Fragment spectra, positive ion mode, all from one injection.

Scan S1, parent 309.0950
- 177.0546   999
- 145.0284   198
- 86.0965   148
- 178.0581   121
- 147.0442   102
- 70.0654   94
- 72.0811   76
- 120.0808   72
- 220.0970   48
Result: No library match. No formula scored well. Losses from the precursor: C5H8O4 to 177.0546. Low-mass fragments fit 120.0808 C8H10N+, 86.0965 C5H12N+, 72.0811 C4H10N+, 70.0654 C4H8N+. It comes off at 2.2 min.

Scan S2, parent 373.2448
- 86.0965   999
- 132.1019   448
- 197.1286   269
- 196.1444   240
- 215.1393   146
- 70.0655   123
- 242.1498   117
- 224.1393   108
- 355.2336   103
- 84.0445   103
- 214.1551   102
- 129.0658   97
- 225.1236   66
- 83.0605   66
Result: [M+H]+ of C17H32N4O5; a weak lead is Gln-Leu-Ile, CCC(C)C(NC(=O)C(CC(C)C)NC(=O)C(N)CCC(N)=O)C(=O)O or something close to it. Likely class: Carboxylic acids and derivatives. It comes off at 2.2 min.
Annotated peaks: 70.0655 = C4H8N+ | 83.0605 = C4H7N2+ | 84.0445 = C4H6NO+ | 86.0965 = C5H12N+ | 129.0658 = C5H9N2O2+ | 132.1019 = C6H14NO2+ | 196.1444 = C10H18N3O+ | 197.1286 = C10H17N2O2+ | 214.1551 = C10H20N3O2+ | 215.1393 = C10H19N2O3+ | 224.1393 = C11H18N3O2+ | 225.1236 = C11H17N2O3+ | 242.1498 = C11H20N3O3+ | 355.2336 = C17H31N4O4+

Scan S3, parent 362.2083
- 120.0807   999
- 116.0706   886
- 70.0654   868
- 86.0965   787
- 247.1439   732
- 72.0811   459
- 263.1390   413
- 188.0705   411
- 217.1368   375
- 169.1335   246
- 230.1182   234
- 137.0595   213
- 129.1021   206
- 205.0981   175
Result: Ion C19H28N3O4+, likely [M+H]+ of C19H27N3O4; structure open. It comes off at 2.2 min.
Annotated peaks: 70.0654 = C4H8N+ | 72.0811 = C4H10N+ | 86.0965 = C5H12N+ | 116.0706 = C5H10NO2+ | 120.0807 = C8H10N+ | 129.1021 = C6H13N2O+ | 137.0595 = C8H9O2+ | 169.1335 = C9H17N2O+ | 188.0705 = C11H10NO2+ | 205.0981 = C11H13N2O2+ | 230.1182 = C14H16NO2+ | 247.1439 = C14H19N2O2+ | 263.1390 = C14H19N2O3+

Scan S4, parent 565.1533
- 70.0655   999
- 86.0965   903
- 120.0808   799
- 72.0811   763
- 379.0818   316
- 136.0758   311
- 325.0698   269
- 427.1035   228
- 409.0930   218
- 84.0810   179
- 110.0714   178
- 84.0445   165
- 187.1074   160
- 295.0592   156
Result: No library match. No formula scored well. Low-mass fragments fit 120.0808 C8H10N+, 86.0965 C5H12N+, 84.0810 C5H10N+, 84.0445 C4H6NO+, 72.0811 C4H10N+, 70.0655 C4H8N+. It comes off at 2.2 min.

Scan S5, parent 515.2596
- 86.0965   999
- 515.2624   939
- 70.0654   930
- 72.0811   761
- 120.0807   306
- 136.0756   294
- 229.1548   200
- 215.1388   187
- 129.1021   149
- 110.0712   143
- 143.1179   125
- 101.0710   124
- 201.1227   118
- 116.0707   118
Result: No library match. Tentative formulas, best first: C24H39N2O10+ (score 0.11, explains 96%). Low-mass fragments fit 120.0807 C8H10N+, 116.0707 C5H10NO2+, 101.0710 C4H9N2O+, 86.0965 C5H12N+, 72.0811 C4H10N+, 70.0654 C4H8N+. It comes off at 2.2 min.

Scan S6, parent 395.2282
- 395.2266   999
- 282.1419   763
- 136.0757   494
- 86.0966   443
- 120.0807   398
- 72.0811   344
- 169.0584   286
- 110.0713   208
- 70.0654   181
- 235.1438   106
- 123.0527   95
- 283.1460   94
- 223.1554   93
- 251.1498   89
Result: Best ion formula, uncertain: C17H32N4NaO5+. It comes off at 2.2 min.
Annotated peaks: 70.0654 = C4H8N+ | 72.0811 = C4H10N+ | 86.0966 = C5H12N+ | 110.0713 = C5H8N3+ | 120.0807 = C8H10N+ | 123.0527 = C4H8N2NaO+ | 136.0757 = C8H10NO+ | 169.0584 = C5H10N2NaO3+ | 235.1438 = C13H19N2O2+ | 251.1498 = C12H19N4O2+ | 282.1419 = C11H21N3NaO4+ | 395.2266 = C17H32N4NaO5+ (precursor)

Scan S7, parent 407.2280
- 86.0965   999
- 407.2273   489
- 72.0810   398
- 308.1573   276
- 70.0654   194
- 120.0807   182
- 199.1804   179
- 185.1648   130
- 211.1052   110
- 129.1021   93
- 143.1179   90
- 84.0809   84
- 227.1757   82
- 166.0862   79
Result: [M+H]+ of C20H30N4O5; a weak lead is Leu-Gln-Phe, CC(C)CC(N)C(=O)NC(CCC(N)=O)C(=O)NC(Cc1ccccc1)C(=O)O or something close to it. This scan alone may not settle the call. It comes off at 2.2 min.
Candidates for C20H30N4O5 [M+H]+, with the chance of each: Ile-Gln-Phe, CCC(C)C(N)C(=O)NC(CCC(N)=O)C(=O)NC(Cc1ccccc1)C(=O)O, p=29% | Leu-Gln-Phe, CC(C)CC(N)C(=O)NC(CCC(N)=O)C(=O)NC(Cc1ccccc1)C(=O)O, p=9% | none of these, p=62%
Annotated peaks: 70.0654 = C4H8N+ | 72.0810 = C4H10N+ | 84.0809 = C5H10N+ | 86.0965 = C5H12N+ | 120.0807 = C8H10N+ | 129.1021 = C6H13N2O+ | 143.1179 = C7H15N2O+ | 166.0862 = C9H12NO2+ | 185.1648 = C10H21N2O+ | 199.1804 = C11H23N2O+ | 227.1757 = C12H23N2O2+ | 407.2273 = C20H31N4O5+ (precursor)

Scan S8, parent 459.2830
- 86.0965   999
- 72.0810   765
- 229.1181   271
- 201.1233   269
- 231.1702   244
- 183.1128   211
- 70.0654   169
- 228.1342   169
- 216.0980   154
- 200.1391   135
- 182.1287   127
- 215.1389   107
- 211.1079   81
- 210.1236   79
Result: Best ion formula, uncertain: C21H39N4O7+. It comes off at 2.2 min.
Annotated peaks: 70.0654 = C4H8N+ | 72.0810 = C4H10N+ | 86.0965 = C5H12N+ | 182.1287 = C9H16N3O+ | 183.1128 = C9H15N2O2+ | 200.1391 = C9H18N3O2+ | 201.1233 = C9H17N2O3+ | 210.1236 = C10H16N3O2+ | 211.1079 = C10H15N2O3+ | 215.1389 = C10H19N2O3+ | 216.0980 = C8H14N3O4+ | 228.1342 = C10H18N3O3+ | 229.1181 = C10H17N2O4+ | 231.1702 = C11H23N2O3+

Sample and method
Organism: Mus musculus
Mass spectrometer: Q Exactive
Preparation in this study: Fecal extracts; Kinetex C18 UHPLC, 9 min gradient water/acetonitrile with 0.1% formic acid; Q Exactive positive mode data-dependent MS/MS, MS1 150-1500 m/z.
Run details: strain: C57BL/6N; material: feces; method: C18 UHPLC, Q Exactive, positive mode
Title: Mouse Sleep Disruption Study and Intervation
